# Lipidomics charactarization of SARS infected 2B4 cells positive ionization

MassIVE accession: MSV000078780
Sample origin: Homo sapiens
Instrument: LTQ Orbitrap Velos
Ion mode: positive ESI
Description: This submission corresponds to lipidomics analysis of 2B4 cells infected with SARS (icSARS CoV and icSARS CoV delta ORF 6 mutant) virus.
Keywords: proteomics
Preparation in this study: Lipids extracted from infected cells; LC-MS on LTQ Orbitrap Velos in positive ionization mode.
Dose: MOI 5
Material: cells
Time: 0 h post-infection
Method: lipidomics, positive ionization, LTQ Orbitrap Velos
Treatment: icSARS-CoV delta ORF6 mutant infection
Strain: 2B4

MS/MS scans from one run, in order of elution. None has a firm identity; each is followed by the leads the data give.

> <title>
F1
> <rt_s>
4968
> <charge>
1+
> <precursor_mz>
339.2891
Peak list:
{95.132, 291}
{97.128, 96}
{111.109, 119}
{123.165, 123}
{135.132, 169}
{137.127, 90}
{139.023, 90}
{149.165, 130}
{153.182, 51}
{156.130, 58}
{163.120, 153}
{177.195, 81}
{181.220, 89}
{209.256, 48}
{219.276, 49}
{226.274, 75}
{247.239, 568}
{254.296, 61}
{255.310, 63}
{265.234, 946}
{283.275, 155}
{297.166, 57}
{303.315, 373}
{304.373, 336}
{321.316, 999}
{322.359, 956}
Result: Ion formula C21H39O3+; adduct and structure open. This scan alone may not settle the call. Some main peaks are unassigned, so the spectrum may be mixed.

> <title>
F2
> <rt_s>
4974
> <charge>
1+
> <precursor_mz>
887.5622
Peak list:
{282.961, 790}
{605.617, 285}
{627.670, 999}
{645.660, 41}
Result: Best ion formula, uncertain: C47H84O13P+. This scan alone may not settle the call.

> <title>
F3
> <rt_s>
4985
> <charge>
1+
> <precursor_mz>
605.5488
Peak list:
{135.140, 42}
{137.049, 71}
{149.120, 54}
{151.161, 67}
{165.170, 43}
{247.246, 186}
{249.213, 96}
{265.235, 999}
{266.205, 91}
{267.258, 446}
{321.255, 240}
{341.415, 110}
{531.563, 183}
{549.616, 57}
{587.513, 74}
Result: Best ion formula, uncertain: C39H73O4+. Some main peaks are unassigned, so the spectrum may be mixed.

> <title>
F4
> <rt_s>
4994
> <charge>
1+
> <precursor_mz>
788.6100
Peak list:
{184.001, 999} [C3H7NO6P+]
{603.631, 306}
{729.612, 104} [C43H86O6P+ (loss of CHNO2)]
{745.588, 73}
{770.424, 77}
{771.658, 75}
Result: Tentatively the lipid PC 36:1 (C44H86NO8P, [M+H]+). This scan alone may not settle the call.

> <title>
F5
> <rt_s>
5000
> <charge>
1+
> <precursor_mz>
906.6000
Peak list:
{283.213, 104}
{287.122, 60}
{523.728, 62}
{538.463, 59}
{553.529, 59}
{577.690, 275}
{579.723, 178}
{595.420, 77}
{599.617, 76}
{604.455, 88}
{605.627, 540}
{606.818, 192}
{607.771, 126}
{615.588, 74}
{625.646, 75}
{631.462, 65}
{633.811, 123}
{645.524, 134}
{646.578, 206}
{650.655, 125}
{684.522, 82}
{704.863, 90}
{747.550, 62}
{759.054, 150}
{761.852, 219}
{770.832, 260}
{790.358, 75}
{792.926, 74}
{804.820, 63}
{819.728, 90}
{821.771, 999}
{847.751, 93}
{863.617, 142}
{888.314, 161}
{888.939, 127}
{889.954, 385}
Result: Best ion formula, uncertain: C47H89NO13P+. This ion alone may not settle the call. Some main peaks are unassigned, so the spectrum may be mixed.

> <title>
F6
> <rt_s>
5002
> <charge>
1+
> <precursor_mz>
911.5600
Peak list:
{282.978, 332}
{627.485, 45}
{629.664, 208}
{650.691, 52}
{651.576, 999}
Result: Ion formula C47H85NaO13P+; adduct and structure open. This scan alone may not settle the call.

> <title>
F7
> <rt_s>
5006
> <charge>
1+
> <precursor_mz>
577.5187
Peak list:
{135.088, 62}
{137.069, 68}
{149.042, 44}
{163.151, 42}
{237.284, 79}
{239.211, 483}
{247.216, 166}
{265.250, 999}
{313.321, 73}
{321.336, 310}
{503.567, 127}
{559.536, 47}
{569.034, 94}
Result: Ion formula C37H69O4+; adduct and structure open. This scan alone may not settle the call.

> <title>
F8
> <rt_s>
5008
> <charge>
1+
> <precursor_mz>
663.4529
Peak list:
{439.203, 164} [C26H32O4P+]
{495.265, 999} [C30H40O4P+ (loss of C12H24)]
{551.328, 490} [C34H48O4P+ (loss of C8H16)]
{607.390, 89} [C38H56O4P+ (loss of C4H8)]
Result: [M+H]+ of C42H63O4P; probably Tris(2,4-di-tert-butylphenyl)phosphate, CC(C)(C)c1ccc(OP(=O)(Oc2ccc(C(C)(C)C)cc2C(C)(C)C)Oc2ccc(C(C)(C)C)cc2C(C)(C)C)c(C(C)(C)C)c1 or a near isomer. Class: Organic phosphoric acids and derivatives.
Structure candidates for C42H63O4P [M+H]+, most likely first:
- Tris(2,4-di-tert-butylphenyl)phosphate, CC(C)(C)c1ccc(OP(=O)(Oc2ccc(C(C)(C)C)cc2C(C)(C)C)Oc2ccc(C(C)(C)C)cc2C(C)(C)C)c(C(C)(C)C)c1: 43%
- tris(3,5-ditert-butylphenyl) phosphate, CC(C)(C)c1cc(OP(=O)(Oc2cc(C(C)(C)C)cc(C(C)(C)C)c2)Oc2cc(C(C)(C)C)cc(C(C)(C)C)c2)cc(C(C)(C)C)c1: 4%
- other: 53%
